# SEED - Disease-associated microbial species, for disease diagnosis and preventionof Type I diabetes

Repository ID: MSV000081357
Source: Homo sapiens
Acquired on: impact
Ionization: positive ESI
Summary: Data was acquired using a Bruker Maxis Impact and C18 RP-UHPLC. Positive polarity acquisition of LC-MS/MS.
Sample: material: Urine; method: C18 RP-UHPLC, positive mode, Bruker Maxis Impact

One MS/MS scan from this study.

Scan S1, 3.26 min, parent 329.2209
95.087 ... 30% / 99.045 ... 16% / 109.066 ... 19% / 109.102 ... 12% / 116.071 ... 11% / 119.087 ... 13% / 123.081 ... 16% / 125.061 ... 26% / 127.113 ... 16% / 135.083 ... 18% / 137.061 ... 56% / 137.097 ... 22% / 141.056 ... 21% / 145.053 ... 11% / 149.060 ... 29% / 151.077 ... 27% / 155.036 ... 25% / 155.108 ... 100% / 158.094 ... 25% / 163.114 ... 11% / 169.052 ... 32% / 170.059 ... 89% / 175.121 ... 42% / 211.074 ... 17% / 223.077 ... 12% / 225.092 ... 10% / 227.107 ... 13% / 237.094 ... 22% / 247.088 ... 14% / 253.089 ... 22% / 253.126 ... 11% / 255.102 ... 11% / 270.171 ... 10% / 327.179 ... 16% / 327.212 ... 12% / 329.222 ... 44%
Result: Likely formula C15H28N4O4 ([M+H]+, ion C15H29N4O4+). A better scan would help confirm this.
Peak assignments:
  329.222 = C15H29N4O4+ (precursor)
  270.171 = C14H24NO4+ loss of CH5N3
  155.108 = C9H15O2+
  149.060 = C9H9O2+
  141.056 = C7H9O3+
  137.097 = C9H13O+
  137.061 = C8H9O2+
  127.113 = C8H15O+
  125.061 = C7H9O2+
  123.081 = C8H11O+
  119.087 = C9H11+
  116.071 = C5H10NO2+
  109.102 = C8H13+
  109.066 = C7H9O+
  99.045 = C5H7O2+
  95.087 = C7H11+
